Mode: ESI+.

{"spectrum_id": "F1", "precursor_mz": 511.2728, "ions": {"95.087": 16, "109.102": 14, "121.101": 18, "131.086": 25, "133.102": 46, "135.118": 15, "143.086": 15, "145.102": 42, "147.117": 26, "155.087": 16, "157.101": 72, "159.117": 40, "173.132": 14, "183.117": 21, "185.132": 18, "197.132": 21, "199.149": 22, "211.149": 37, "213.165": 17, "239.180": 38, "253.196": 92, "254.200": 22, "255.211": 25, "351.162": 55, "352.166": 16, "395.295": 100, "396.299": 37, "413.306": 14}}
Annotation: Ion C27H43O7S+, likely [M+H]+ of C27H42O7S; structure open. (p = 0.75). Elutes at 268 s.
Fragment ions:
413.306 C27H41O3+
351.162 C19H27O4S+
255.211 C19H27+
253.196 C19H25+
239.180 C18H23+
213.165 C16H21+
211.149 C16H19+
199.149 C15H19+
197.132 C15H17+
185.132 C14H17+
183.117 C14H15+
159.117 C12H15+
157.101 C12H13+
155.087 C12H11+
147.117 C11H15+
145.102 C11H13+
143.086 C11H11+
135.118 C10H15+
133.102 C10H13+
131.086 C10H11+
121.101 C9H13+
109.102 C8H13+
95.087 C7H11+

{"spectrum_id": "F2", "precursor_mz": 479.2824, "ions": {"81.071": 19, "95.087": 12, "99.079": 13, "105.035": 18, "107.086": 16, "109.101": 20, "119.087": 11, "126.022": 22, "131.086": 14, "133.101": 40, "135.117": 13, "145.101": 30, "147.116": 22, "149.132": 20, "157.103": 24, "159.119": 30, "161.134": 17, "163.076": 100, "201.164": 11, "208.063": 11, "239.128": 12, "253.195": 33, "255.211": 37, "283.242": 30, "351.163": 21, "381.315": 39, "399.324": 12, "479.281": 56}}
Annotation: Ion formula probably C27H43O5S+. Another ion of the same compound would help confirm this. (p = 0.88). Elutes at 268 s.
Fragment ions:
479.281 C27H43O5S+ (precursor)
381.315 C27H41O+
351.163 C19H27O4S+
283.242 C21H31+
255.211 C19H27+
253.195 C19H25+
239.128 C13H19O4+
201.164 C15H21+
163.076 C10H11O2+
157.103 C12H13+
149.132 C11H17+
145.101 C11H13+
135.117 C10H15+
133.101 C10H13+
131.086 C10H11+
119.087 C9H11+
109.101 C8H13+
107.086 C8H11+
95.087 C7H11+

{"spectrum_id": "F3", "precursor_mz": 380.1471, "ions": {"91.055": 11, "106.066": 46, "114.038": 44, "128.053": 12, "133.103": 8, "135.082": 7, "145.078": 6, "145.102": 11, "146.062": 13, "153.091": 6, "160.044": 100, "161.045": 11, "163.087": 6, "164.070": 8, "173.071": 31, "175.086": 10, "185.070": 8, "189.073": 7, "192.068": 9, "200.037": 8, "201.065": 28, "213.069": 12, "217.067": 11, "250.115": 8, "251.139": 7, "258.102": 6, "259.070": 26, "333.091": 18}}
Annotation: Low-mass fragments fit 145.102 C11H13+, 106.066 C7H8N+, 91.055 C7H7+. Elutes at 271 s.

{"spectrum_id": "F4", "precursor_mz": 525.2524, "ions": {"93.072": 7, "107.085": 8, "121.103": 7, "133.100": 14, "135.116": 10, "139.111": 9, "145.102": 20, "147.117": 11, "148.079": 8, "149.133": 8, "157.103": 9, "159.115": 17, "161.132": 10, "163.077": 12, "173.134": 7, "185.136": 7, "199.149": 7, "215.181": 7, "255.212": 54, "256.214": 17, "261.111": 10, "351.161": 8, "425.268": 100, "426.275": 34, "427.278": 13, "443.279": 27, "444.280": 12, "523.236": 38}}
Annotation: Low-mass fragments fit 161.132 C12H17+, 149.133 C11H17+, 147.117 C11H15+, 145.102 C11H13+. Elutes at 271 s.

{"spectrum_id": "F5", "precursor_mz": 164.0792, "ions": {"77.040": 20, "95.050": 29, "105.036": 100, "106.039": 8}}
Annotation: The ion is C10H11O2+. The selected precursor is its M+1 isotope peak. Elutes at 273 s.

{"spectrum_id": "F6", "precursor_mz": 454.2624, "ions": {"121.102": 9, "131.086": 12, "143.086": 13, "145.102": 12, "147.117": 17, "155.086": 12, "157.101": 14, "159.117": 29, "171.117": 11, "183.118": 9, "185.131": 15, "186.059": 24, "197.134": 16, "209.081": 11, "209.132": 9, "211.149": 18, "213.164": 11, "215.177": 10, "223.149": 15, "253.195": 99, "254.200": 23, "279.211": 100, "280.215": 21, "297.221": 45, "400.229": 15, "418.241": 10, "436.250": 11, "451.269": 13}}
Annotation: Ion C24H40NO5S+, likely [M+H]+ of C24H39NO5S; structure open. (p = 0.73). Elutes at 275 s.
Fragment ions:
418.241 C24H36NO3S+
400.229 C21H36O5S+•
297.221 C21H29O+
279.211 C21H27+
253.195 C19H25+
223.149 C17H19+
213.164 C16H21+
211.149 C16H19+
209.081 C11H13O4+
197.134 C15H17+
186.059 C8H12NO2S+
183.118 C14H15+
171.117 C13H15+
159.117 C12H15+
157.101 C12H13+
155.086 C12H11+
147.117 C11H15+
145.102 C11H13+
143.086 C11H11+
131.086 C10H11+
121.102 C9H13+

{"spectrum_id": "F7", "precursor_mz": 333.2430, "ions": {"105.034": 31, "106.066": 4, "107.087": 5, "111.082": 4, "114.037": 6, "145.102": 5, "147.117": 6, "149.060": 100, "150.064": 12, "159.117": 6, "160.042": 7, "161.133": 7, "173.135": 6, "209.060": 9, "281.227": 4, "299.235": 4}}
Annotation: Ion formula probably C21H33O3+. (p = 0.71). Elutes at 275 s.
Candidates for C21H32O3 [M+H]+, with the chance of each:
17alpha-hydroxypregnenolone, CC(=O)C1(O)CCC2C3CC=C4CC(O)CCC4(C)C3CCC21C (6%)
Alfaxalone, CC(=O)C1CCC2C3CCC4CC(O)CCC4(C)C3C(=O)CC12C (4%)
other (90%)
Fragment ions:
161.133 C12H17+
159.117 C12H15+
149.060 C9H9O2+
147.117 C11H15+
145.102 C11H13+
107.087 C8H11+
105.034 C7H5O+

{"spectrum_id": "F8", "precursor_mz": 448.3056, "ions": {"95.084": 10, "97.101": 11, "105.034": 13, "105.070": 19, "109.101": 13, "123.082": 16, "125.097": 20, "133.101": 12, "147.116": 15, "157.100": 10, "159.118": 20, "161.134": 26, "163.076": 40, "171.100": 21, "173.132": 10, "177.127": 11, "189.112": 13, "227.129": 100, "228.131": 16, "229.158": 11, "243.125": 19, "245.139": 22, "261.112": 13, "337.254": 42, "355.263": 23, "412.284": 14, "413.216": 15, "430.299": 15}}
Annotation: Ion C26H42NO5+, likely [M+H]+ of C26H41NO5; structure open. (p = 0.84). Elutes at 277 s.
Candidates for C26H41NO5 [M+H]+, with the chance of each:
7-oxo-glycolithocholate, CC(CCC(=O)NCC(=O)O)C1CCC2C3C(=O)CC4CC(O)CCC4(C)C3CCC12C (6%)
CC(CCC(=O)NCC(=O)O)C1CCC2C3CC(=O)C4CC(O)CCC4(C)C3CCC12C (in silico) (5%)
other (89%)
Fragment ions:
430.299 C26H40NO4+
412.284 C26H38NO3+
355.263 C24H35O2+
337.254 C24H33O+
245.139 C12H21O5+
243.125 C15H17NO2+•
227.129 C12H19O4+
189.112 C9H17O4+
177.127 C12H17O+
163.076 C10H11O2+
159.118 C12H15+
147.116 C11H15+
133.101 C10H13+
125.097 C8H13O+
109.101 C8H13+
105.070 C8H9+
105.034 C7H5O+
97.101 C7H13+

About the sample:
Organism: Homo sapiens
Instrument: maXis
Preparation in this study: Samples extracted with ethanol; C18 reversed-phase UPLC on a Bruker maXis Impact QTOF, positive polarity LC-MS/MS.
Method: C18 RP-UPLC maXis Impact positive mode
Clinical group: healthy late preterm infant
Material: feces
Tags: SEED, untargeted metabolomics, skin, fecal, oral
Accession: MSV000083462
